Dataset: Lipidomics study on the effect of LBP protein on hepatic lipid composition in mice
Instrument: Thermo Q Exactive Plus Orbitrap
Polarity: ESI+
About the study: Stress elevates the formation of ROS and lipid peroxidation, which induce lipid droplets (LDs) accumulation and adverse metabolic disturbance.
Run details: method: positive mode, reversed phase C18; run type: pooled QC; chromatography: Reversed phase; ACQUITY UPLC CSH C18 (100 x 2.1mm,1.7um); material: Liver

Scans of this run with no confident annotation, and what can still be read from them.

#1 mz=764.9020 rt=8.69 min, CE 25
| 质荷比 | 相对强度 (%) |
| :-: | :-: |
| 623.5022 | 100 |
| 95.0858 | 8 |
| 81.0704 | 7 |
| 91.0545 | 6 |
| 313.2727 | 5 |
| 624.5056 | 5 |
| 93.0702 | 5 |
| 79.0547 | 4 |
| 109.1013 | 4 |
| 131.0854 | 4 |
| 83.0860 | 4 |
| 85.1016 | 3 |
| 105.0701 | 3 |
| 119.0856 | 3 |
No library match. No formula scored well. Low-mass fragments fit 95.0858 C7H11+, 91.0545 C7H7+, 81.0704 C6H9+. The spectrum may be mixed.

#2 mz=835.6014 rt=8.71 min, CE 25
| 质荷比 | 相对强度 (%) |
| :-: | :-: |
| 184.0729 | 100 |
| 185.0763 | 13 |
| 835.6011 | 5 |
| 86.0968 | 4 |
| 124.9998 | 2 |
[M+H]+ of PC 40:6, C48H84NO8P. What was isolated is the M+1 isotope of that ion.

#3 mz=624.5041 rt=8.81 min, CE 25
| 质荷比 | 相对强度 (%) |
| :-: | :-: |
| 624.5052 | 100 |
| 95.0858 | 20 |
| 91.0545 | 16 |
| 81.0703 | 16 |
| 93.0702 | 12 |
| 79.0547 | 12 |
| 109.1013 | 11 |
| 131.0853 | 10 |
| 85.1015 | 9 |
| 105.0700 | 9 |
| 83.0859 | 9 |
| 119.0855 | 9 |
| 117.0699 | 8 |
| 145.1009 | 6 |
Tentative composition C41H67O4+.

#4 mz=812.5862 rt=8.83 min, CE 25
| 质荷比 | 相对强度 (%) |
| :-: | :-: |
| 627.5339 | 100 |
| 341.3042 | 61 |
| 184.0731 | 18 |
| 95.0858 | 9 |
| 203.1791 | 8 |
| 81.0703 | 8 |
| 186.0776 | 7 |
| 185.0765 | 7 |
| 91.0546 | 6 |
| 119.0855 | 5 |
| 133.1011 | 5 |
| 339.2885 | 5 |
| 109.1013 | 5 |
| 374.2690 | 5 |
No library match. No formula scored well. Low-mass fragments fit 133.1011 C10H13+, 119.0855 C9H11+, 95.0858 C7H11+, 91.0546 C7H7+, 81.0703 C6H9+. The spectrum may be mixed.

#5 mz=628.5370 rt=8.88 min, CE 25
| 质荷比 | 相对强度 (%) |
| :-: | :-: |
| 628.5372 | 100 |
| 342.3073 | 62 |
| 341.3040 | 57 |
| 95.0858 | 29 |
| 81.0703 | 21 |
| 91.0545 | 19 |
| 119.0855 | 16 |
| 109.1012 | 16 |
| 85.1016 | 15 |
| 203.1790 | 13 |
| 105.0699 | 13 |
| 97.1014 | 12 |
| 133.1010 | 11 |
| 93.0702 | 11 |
Composition C41H71O4+; not identified further. Likely class: Glycerolipids. What was isolated is the M+1 isotope of that ion.

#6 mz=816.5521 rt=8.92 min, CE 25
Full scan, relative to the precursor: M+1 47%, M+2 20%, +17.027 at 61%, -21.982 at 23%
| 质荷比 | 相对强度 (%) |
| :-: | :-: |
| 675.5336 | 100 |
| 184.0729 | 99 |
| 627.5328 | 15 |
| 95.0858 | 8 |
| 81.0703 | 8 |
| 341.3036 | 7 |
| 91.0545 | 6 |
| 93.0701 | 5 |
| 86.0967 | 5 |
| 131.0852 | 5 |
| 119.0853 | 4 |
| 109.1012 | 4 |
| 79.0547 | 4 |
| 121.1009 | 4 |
Fragments: 184.0729 C5H15NO4P+, 95.0858 C7H11+, 81.0703 C6H9+. Composition C47H79NO8P+; not identified further.

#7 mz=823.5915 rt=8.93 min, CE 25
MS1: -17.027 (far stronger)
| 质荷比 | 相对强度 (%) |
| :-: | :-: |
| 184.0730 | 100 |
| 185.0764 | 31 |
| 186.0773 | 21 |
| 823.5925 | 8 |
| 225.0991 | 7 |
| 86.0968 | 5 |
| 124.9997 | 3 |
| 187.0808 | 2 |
Peaks explained: 184.0730 C5H15NO4P+, 86.0968 C5H12N+. Likely the lipid PC 38:6 (C46H80NO8P, [M+NH4]+).

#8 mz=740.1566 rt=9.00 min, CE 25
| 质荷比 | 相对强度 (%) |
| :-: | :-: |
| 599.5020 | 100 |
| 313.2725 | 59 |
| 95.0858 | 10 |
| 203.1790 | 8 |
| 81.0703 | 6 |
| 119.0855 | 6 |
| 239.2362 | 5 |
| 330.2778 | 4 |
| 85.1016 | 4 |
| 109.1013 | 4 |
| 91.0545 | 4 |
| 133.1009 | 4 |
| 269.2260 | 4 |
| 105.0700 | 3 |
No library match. No formula scored well. Low-mass fragments fit 119.0855 C9H11+, 95.0858 C7H11+, 81.0703 C6H9+. The spectrum may be mixed.

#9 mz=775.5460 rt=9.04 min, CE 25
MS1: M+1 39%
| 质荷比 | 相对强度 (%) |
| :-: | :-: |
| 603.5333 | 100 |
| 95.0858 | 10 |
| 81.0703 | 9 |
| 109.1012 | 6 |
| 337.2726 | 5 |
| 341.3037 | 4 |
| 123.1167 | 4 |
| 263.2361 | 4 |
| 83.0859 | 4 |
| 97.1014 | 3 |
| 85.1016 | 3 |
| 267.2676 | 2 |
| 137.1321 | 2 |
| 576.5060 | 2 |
Tentative composition C42H80O10P+.

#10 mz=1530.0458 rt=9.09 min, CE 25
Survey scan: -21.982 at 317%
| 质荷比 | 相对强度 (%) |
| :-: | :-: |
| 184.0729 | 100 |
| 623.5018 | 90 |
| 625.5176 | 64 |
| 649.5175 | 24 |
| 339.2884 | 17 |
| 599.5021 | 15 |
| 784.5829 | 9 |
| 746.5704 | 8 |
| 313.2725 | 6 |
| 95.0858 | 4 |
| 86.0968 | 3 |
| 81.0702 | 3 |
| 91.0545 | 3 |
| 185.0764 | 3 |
Tentative composition C84H152N2NaO16P2+. Another ion of the same compound would help confirm this. Some main peaks are unassigned, so the spectrum may be mixed.

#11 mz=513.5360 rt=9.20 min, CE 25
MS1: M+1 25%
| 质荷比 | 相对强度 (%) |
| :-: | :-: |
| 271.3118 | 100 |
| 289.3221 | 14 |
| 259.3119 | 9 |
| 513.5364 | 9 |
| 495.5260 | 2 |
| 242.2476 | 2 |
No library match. Ranked ion formulas (unconfirmed): C32H69N2O2+, score 0.15.

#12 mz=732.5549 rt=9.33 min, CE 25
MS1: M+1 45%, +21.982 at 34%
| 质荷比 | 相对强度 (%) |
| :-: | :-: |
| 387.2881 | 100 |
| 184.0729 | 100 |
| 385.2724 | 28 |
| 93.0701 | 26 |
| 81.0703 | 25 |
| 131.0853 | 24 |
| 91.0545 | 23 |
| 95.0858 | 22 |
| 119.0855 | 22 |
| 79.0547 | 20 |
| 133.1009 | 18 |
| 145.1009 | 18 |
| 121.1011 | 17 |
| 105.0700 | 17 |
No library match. No formula scored well. Low-mass fragments fit 131.0853 C10H11+, 95.0858 C7H11+, 93.0701 C7H9+, 91.0545 C7H7+, 81.0703 C6H9+. Often a marker: 91.0545 (benzyl or tropylium); isomers are possible.

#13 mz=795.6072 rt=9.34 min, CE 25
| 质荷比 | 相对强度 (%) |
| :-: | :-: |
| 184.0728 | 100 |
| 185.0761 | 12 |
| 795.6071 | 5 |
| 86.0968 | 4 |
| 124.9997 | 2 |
Likely the lipid PC O-38:5 (C46H84NO7P, [M+H]+). What was isolated is the M+1 isotope of that ion.

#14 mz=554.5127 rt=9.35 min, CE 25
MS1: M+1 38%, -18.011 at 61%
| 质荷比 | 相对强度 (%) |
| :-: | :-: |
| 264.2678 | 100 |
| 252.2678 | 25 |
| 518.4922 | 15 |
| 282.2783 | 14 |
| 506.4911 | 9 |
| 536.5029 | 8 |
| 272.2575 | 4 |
Assigned ions: 536.5029 C34H66NO3+, 518.4922 C34H64NO2+. Composition C34H68NO4+; not identified further.

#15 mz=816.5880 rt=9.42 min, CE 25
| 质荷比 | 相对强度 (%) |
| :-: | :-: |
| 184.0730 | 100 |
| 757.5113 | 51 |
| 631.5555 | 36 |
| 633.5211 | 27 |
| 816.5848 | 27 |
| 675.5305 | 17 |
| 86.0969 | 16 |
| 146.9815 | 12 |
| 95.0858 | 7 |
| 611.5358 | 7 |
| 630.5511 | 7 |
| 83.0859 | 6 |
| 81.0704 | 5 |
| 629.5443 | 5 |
Fragment formulas: 146.9815 C2H5NaO4P+, 86.0969 C5H12N+. Tentative composition C46H84NNaO7P+. Likely class: Glycerophospholipids.

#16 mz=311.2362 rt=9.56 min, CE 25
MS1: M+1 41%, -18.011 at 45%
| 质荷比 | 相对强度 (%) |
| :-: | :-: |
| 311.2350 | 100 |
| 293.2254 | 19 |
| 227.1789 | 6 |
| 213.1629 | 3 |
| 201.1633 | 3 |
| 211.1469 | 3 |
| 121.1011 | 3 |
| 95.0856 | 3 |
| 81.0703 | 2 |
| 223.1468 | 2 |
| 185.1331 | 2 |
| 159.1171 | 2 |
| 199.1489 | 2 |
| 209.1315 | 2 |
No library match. No formula scored well. Low-mass fragments fit 159.1171 C12H15+, 121.1011 C9H13+, 95.0856 C7H11+, 81.0703 C6H9+.

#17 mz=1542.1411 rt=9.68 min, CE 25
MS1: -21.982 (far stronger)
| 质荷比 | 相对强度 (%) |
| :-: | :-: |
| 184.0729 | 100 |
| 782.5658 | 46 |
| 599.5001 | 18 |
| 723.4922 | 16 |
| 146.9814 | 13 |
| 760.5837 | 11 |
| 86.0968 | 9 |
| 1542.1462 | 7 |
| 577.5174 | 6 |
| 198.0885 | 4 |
Likely the lipid PC 34:1 (C42H82NO8P, [2M+Na]+). Another ion of the same compound would help confirm this.

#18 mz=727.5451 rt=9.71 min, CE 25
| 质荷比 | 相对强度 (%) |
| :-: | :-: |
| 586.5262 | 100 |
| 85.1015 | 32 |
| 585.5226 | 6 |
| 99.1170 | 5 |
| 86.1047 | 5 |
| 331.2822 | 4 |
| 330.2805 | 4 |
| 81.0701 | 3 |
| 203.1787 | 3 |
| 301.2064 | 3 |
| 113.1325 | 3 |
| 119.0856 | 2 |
Tentative composition C41H77NO7P+. What was isolated is the M+1 isotope of that ion.

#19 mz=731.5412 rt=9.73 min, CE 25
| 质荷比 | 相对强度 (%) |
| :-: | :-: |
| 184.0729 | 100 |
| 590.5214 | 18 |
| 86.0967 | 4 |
Composition C40H77NO8P+; not identified further. Likely class: Glycerophospholipids. What was isolated is the M+1 isotope of that ion. The spectrum may be mixed.

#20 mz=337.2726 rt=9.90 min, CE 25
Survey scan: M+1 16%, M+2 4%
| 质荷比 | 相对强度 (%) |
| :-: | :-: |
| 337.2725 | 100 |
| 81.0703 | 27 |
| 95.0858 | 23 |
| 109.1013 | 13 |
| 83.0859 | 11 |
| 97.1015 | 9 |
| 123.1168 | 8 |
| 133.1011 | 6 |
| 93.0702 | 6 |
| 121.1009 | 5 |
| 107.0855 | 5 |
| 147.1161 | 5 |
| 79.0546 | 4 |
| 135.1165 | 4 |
Assigned ions: 109.1013 C8H13+, 95.0858 C7H11+, 83.0859 C6H11+, 81.0703 C6H9+. C21H37O3+; most likely C21H38O4 as [M+H-H2O]+. No structure assigned.

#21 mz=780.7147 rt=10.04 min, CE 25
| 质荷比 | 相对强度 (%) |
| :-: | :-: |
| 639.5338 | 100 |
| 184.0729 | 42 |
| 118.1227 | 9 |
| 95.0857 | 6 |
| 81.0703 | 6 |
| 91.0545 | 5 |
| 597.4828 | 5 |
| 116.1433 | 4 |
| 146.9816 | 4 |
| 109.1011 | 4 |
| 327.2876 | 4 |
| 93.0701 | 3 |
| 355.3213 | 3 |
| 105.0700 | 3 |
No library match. No formula scored well. Low-mass fragments fit 118.1227 C6H16NO+, 95.0857 C7H11+, 81.0703 C6H9+. The spectrum may be mixed.

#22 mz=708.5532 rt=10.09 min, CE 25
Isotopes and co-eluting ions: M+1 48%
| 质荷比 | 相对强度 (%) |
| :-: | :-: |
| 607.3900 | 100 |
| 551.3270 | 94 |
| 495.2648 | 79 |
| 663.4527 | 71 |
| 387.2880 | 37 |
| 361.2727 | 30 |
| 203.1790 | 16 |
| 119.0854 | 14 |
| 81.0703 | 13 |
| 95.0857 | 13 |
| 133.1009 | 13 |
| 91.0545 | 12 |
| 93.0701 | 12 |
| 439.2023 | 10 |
Assigned ions: 361.2727 C23H37O3+, 203.1790 C15H23+, 133.1009 C10H13+, 119.0854 C9H11+, 95.0857 C7H11+, 81.0703 C6H9+. Tentative composition C45H74NO5+. Some main peaks are unassigned, so the spectrum may be mixed.

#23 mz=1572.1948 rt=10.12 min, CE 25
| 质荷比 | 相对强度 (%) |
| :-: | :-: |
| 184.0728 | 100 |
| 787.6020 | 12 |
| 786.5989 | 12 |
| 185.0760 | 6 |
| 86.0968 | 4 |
A weak lead: PC 36:2, C44H84NO8P, [2M+H]+. Another ion of the same compound would help confirm this.

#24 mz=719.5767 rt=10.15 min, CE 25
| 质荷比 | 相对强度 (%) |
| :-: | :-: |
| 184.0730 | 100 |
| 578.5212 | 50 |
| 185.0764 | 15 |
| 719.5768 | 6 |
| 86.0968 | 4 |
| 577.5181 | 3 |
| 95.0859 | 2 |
Likely the lipid PC O-32:1 (C40H80NO7P, [M+H]+). What was isolated is the M+1 isotope of that ion. The spectrum may be mixed.

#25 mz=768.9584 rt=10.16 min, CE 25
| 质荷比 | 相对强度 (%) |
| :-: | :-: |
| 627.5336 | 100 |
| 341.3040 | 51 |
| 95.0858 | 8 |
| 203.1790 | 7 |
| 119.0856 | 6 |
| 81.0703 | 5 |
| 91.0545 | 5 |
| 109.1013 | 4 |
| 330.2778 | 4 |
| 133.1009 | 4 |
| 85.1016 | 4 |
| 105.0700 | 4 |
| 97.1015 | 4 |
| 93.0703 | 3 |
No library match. No formula scored well. Low-mass fragments fit 119.0856 C9H11+, 95.0858 C7H11+, 91.0545 C7H7+, 81.0703 C6H9+. The spectrum may be mixed.

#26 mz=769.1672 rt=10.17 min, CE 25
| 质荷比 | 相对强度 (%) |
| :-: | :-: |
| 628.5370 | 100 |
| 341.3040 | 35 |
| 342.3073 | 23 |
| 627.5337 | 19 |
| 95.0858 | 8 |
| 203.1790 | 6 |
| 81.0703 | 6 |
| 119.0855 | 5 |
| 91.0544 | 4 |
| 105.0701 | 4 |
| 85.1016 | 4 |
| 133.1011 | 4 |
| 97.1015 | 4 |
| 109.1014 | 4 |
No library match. No formula scored well. Low-mass fragments fit 95.0858 C7H11+, 81.0703 C6H9+. The spectrum may be mixed.

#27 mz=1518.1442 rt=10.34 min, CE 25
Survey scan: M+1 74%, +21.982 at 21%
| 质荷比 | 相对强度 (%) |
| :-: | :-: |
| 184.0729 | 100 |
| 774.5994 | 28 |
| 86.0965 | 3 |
[2M+Na]+ of PC 33:0, C41H82NO8P. Another ion of the same compound would help confirm this.

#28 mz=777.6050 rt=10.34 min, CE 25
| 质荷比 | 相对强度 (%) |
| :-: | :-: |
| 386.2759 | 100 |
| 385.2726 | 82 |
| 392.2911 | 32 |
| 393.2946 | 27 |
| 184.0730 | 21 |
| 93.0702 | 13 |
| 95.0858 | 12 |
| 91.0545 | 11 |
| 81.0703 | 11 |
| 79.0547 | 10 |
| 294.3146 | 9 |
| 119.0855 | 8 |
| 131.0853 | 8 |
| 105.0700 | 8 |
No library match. No formula scored well. Low-mass fragments fit 95.0858 C7H11+, 93.0702 C7H9+, 91.0545 C7H7+, 81.0703 C6H9+, 79.0547 C6H7+. The spectrum may be mixed.

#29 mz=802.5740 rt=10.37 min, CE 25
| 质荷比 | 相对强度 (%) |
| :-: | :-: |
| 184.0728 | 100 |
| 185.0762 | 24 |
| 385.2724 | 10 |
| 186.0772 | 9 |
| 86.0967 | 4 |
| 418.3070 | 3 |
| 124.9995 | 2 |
Composition C47H81NO7P+; not identified further. Likely class: Glycerophospholipids. This scan alone may not settle the call. The spectrum may be mixed.
